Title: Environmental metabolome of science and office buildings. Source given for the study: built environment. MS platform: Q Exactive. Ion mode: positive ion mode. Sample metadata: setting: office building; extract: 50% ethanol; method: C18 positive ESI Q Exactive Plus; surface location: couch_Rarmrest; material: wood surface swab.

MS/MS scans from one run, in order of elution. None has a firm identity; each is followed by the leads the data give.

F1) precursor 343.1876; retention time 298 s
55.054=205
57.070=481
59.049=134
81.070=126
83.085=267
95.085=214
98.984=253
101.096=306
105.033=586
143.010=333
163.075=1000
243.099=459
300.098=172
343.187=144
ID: Likely formula C14H31O7P ([M+H]+, ion C14H32O7P+).
Peak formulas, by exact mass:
55.054 C4H7+
57.070 C4H9+
59.049 C3H7O+
81.070 C6H9+
83.085 C6H11+
95.085 C7H11+
98.984 H4O4P+
101.096 C6H13O+
105.033 C7H5O+
143.010 C2H8O5P+
163.075 C10H11O2+
243.099 C8H20O6P+
343.187 C14H32O7P+ precursor
Possible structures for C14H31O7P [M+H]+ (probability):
bis(2-butoxyethyl) 2-hydroxyethyl phosphate, CCCCOCCOP(=O)(OCCO)OCCOCCCC, p=0.30
2-butoxyethyl bis(2-ethoxyethyl) phosphate, CCCCOCCOP(=O)(OCCOCC)OCCOCC, p=0.28
none of these, p=0.42

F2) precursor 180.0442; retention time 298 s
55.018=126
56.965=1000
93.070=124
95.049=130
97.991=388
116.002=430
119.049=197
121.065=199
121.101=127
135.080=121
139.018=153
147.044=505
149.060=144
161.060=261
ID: Small ions: 55.018 C3H3O+.

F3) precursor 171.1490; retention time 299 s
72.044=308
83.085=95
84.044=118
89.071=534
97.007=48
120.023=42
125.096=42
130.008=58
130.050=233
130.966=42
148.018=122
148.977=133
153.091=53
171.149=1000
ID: Likely formula C9H18N2O ([M+H]+, ion C9H19N2O+).
Peak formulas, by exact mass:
72.044 C3H6NO+
83.085 C6H11+
84.044 C4H6NO+
89.071 C3H9N2O+
125.096 C8H13O+
171.149 C9H19N2O+ precursor
Possible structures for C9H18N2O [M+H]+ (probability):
3-Cyclohexyl-1,1-dimethylurea, CN(C)C(=O)NC1CCCCC1, p=0.14
none of these, p=0.86

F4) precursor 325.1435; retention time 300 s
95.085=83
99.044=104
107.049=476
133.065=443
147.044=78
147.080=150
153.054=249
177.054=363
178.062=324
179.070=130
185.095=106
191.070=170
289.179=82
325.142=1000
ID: Ion formula probably C20H21O4+. A better scan would help confirm this.
Peak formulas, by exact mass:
95.085 C7H11+
99.044 C5H7O2+
107.049 C7H7O+
133.065 C9H9O+
147.044 C9H7O2+
147.080 C10H11O+
153.054 C8H9O3+
177.054 C10H9O3+
178.062 C10H10O3+•
179.070 C10H11O3+
185.095 C13H13O+
191.070 C11H11O3+
325.142 C20H21O4+ precursor

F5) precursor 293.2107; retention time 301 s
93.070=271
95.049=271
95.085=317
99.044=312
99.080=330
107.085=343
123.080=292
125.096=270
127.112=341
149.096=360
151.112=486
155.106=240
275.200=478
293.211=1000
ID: A weak lead: FA 18:4;O, C18H28O3, [M+H]+.
Peak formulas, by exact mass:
93.070 C7H9+
95.049 C6H7O+
95.085 C7H11+
99.044 C5H7O2+
99.080 C6H11O+
107.085 C8H11+
123.080 C8H11O+
125.096 C8H13O+
127.112 C8H15O+
149.096 C10H13O+
151.112 C10H15O+
155.106 C9H15O2+
275.200 C18H27O2+
293.211 C18H29O3+ precursor

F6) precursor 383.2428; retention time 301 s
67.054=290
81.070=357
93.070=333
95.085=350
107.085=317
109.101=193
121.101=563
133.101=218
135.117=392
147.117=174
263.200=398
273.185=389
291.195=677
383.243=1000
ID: Ion formula probably C21H35O6+.
Peak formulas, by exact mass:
67.054 C5H7+
81.070 C6H9+
93.070 C7H9+
95.085 C7H11+
107.085 C8H11+
109.101 C8H13+
121.101 C9H13+
133.101 C10H13+
135.117 C10H15+
147.117 C11H15+
263.200 C17H27O2+
273.185 C18H25O2+
291.195 C18H27O3+
383.243 C21H35O6+ precursor

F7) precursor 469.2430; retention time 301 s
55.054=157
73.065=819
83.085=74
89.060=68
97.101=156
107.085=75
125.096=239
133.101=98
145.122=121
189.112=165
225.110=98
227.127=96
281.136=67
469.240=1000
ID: Ion formula probably C24H37O9+. Another ion of the same compound would help confirm this.
Peak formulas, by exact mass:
55.054 C4H7+
73.065 C4H9O+
83.085 C6H11+
89.060 C4H9O2+
97.101 C7H13+
107.085 C8H11+
125.096 C8H13O+
133.101 C10H13+
145.122 C8H17O2+
189.112 C9H17O4+
227.127 C12H19O4+
469.240 C24H37O9+ precursor

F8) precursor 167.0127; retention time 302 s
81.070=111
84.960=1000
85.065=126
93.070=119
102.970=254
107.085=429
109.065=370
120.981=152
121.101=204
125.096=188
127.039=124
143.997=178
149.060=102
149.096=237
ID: Reads as inorganic or metal-containing ion. A better scan would help confirm this.

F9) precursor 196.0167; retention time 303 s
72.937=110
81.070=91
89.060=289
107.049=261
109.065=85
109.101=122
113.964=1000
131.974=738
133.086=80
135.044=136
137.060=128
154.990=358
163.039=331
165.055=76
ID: Reads as iron adduct ion (FeC6H10N3O+).

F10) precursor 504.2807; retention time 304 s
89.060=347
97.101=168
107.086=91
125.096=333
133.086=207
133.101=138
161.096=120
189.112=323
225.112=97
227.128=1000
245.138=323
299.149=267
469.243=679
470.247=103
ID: Likely formula C24H38O10 ([M+NH4]+, ion C24H42NO10+). A better scan would help confirm this.
Peak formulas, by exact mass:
89.060 C4H9O2+
97.101 C7H13+
107.086 C8H11+
125.096 C8H13O+
133.086 C6H13O3+
133.101 C10H13+
161.096 C11H13O+
189.112 C9H17O4+
225.112 C12H17O4+
227.128 C12H19O4+
245.138 C12H21O5+
299.149 C15H23O6+
469.243 C24H37O9+

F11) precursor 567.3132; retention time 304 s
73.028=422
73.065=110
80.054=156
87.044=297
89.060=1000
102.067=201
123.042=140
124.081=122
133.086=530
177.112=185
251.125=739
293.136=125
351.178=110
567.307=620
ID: Small ions: 133.086 C6H13O3+, 89.060 C4H9O2+, 87.044 C4H7O2+, 73.065 C4H9O+, 73.028 C3H5O2+.

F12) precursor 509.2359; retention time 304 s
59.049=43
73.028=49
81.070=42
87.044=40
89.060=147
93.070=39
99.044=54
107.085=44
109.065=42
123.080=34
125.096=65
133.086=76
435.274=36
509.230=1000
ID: Small ions: 133.086 C6H13O3+, 125.096 C8H13O+, 123.080 C8H11O+, 109.065 C7H9O+, 107.085 C8H11+, 99.044 C5H7O2+, 93.070 C7H9+, 89.060 C4H9O2+, 87.044 C4H7O2+, 81.070 C6H9+, 73.028 C3H5O2+, 59.049 C3H7O+.

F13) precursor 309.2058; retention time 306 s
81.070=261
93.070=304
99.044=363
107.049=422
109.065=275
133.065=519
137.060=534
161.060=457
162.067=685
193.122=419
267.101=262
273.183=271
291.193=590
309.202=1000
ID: Likely formula C18H28O4 ([M+H]+, ion C18H29O4+).
Peak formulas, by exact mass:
81.070 C6H9+
93.070 C7H9+
99.044 C5H7O2+
107.049 C7H7O+
109.065 C7H9O+
133.065 C9H9O+
137.060 C8H9O2+
161.060 C10H9O2+
162.067 C10H10O2+•
193.122 C12H17O2+
309.202 C18H29O4+ precursor

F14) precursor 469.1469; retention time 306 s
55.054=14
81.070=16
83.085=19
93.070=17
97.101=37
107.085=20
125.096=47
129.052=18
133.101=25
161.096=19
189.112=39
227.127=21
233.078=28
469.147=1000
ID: Ion formula probably C23H26NaO9+.
Peak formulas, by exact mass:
55.054 C4H7+
81.070 C6H9+
83.085 C6H11+
93.070 C7H9+
97.101 C7H13+
107.085 C8H11+
125.096 C8H13O+
129.052 C4H10NaO3+
133.101 C10H13+
161.096 C11H13O+
189.112 C9H17O4+
227.127 C12H19O4+
233.078 C11H14NaO4+
469.147 C23H26NaO9+ precursor

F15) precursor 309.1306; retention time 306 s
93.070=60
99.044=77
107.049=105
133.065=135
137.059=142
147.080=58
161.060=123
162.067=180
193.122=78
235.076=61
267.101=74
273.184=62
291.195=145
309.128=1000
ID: Small ions: 137.059 C8H9O2+, 107.049 C7H7O+, 99.044 C5H7O2+, 93.070 C7H9+.

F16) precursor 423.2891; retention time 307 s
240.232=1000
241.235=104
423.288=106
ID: Likely CCCCCCCCCCCC(=O)NCCC[N+](C)(C)CC(O)CS(=O)(=O)[O-] or a close isomer (C20H42N2O5S, [M+H]+). Class: Fatty Acyls.
Peak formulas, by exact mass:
240.232 C15H30NO+
423.288 C20H43N2O5S+ precursor
Possible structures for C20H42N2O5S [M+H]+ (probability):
CCCCCCCCCCCC(=O)NCCC[N+](C)(C)CC(O)CS(=O)(=O)[O-], p=0.77
none of these, p=0.23

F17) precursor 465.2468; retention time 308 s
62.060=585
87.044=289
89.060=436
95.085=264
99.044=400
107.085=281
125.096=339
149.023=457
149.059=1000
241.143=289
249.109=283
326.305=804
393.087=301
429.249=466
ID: Small ions: 125.096 C8H13O+, 107.085 C8H11+, 99.044 C5H7O2+, 95.085 C7H11+, 89.060 C4H9O2+, 87.044 C4H7O2+, 62.060 C2H8NO+.

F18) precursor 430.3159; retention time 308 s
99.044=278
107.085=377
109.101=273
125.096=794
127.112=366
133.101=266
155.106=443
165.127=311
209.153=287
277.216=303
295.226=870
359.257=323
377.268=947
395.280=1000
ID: Likely formula C23H40O6 ([M+NH4]+, ion C23H44NO6+).
Peak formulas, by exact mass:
99.044 C5H7O2+
107.085 C8H11+
109.101 C8H13+
125.096 C8H13O+
127.112 C8H15O+
133.101 C10H13+
155.106 C9H15O2+
165.127 C11H17O+
209.153 C13H21O2+
295.226 C18H31O3+
359.257 C23H35O3+
377.268 C23H37O4+
395.280 C23H39O5+

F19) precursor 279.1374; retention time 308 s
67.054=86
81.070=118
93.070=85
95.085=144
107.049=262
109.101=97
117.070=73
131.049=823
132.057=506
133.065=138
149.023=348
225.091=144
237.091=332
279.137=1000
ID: Ion formula probably C19H19O2+.
Peak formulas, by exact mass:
67.054 C5H7+
81.070 C6H9+
93.070 C7H9+
95.085 C7H11+
107.049 C7H7O+
109.101 C8H13+
117.070 C9H9+
131.049 C9H7O+
132.057 C9H8O+•
133.065 C9H9O+
225.091 C15H13O2+
237.091 C16H13O2+
279.137 C19H19O2+ precursor

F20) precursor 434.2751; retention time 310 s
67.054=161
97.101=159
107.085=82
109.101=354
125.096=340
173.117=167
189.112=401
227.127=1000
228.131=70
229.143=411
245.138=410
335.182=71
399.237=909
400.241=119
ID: Likely formula C21H36O8 ([M+NH4]+, ion C21H40NO8+).
Peak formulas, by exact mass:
67.054 C5H7+
97.101 C7H13+
107.085 C8H11+
109.101 C8H13+
125.096 C8H13O+
173.117 C9H17O3+
189.112 C9H17O4+
227.127 C12H19O4+
229.143 C12H21O4+
245.138 C12H21O5+
399.237 C21H35O7+

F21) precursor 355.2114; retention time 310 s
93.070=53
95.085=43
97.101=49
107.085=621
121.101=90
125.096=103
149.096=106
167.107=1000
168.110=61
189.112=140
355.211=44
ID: Likely formula C19H30O6 ([M+H]+, ion C19H31O6+).
Peak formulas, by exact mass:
93.070 C7H9+
95.085 C7H11+
97.101 C7H13+
107.085 C8H11+
121.101 C9H13+
125.096 C8H13O+
149.096 C10H13O+
167.107 C10H15O2+
189.112 C9H17O4+
355.211 C19H31O6+ precursor

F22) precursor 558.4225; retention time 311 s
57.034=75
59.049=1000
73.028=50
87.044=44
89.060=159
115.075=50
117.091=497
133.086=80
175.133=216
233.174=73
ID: [M+NH4]+ of C27H56O10, probably PPG (9), CC(O)COC(C)COC(C)COC(C)COC(C)COC(C)COC(C)COC(C)COC(C)CO. Class: Organooxygen compounds.
Peak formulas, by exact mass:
57.034 C3H5O+
59.049 C3H7O+
73.028 C3H5O2+
87.044 C4H7O2+
89.060 C4H9O2+ from *COC(C)CO
115.075 C6H11O2+
117.091 C6H13O2+
133.086 C6H13O3+
175.133 C9H19O3+
233.174 C12H25O4+
Possible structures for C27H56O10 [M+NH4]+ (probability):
PPG (9), CC(O)COC(C)COC(C)COC(C)COC(C)COC(C)COC(C)COC(C)COC(C)CO, p=0.88
none of these, p=0.12

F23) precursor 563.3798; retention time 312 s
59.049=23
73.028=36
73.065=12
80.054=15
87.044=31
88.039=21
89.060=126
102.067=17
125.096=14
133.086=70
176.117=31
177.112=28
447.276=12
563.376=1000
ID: Ranked ion formulas (unconfirmed): C30H51N4O6+ (83% of fragment height). Small ions: 133.086 C6H13O3+, 125.096 C8H13O+, 89.060 C4H9O2+, 88.039 C3H6NO2+, 87.044 C4H7O2+, 73.065 C4H9O+, 73.028 C3H5O2+, 59.049 C3H7O+.

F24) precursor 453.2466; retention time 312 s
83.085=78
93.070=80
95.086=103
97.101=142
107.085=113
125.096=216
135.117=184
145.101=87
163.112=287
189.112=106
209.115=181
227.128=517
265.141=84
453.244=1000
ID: Possibly a dimer of the ion at 227.128. Ranked ion formulas (unconfirmed): C24H37O8+ (86% of fragment height). Small ions: 163.112 C11H15O+, 145.101 C11H13+, 135.117 C10H15+, 125.096 C8H13O+, 107.085 C8H11+, 97.101 C7H13+, 95.086 C7H11+, 93.070 C7H9+, 83.085 C6H11+.

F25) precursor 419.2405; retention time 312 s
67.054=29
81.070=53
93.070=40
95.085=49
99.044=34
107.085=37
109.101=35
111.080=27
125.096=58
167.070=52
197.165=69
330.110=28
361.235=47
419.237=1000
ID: Small ions: 125.096 C8H13O+, 111.080 C7H11O+, 109.101 C8H13+, 107.085 C8H11+, 99.044 C5H7O2+, 95.085 C7H11+, 93.070 C7H9+, 81.070 C6H9+, 67.054 C5H7+.

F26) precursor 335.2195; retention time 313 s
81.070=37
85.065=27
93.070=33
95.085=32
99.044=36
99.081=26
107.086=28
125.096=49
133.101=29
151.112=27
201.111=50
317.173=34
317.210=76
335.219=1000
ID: Ion formula probably C18H32NaO4+.
Peak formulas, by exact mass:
81.070 C6H9+
85.065 C5H9O+
93.070 C7H9+
95.085 C7H11+
99.044 C5H7O2+
99.081 C6H11O+
107.086 C8H11+
125.096 C8H13O+
133.101 C10H13+
151.112 C10H15O+
201.111 C10H17O4+
335.219 C18H32NaO4+ precursor

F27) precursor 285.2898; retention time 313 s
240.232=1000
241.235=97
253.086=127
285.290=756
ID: Likely N-[3-(Dimethylamino)propyl]dodecanamide, CCCCCCCCCCCC(=O)NCCCN(C)C or a close isomer (C17H36N2O, [M+H]+). Class: Fatty Acyls.
Peak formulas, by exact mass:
240.232 C15H30NO+
285.290 C17H37N2O+ precursor
Possible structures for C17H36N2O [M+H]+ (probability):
N-[3-(Dimethylamino)propyl]dodecanamide, CCCCCCCCCCCC(=O)NCCCN(C)C, p=0.87
none of these, p=0.13

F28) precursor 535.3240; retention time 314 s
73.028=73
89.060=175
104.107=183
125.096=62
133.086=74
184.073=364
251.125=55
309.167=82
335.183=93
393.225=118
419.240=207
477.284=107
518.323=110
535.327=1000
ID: Small ions: 133.086 C6H13O3+, 125.096 C8H13O+, 104.107 C5H14NO+, 89.060 C4H9O2+, 73.028 C3H5O2+.

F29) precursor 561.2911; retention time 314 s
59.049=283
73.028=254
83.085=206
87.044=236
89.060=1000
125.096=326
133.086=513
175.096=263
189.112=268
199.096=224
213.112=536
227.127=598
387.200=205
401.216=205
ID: Ion formula probably C27H45O12+.
Peak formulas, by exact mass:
59.049 C3H7O+
73.028 C3H5O2+
83.085 C6H11+
87.044 C4H7O2+
89.060 C4H9O2+
125.096 C8H13O+
133.086 C6H13O3+
175.096 C8H15O4+
189.112 C9H17O4+
199.096 C10H15O4+
213.112 C11H17O4+
227.127 C12H19O4+
387.200 C19H31O8+
401.216 C20H33O8+
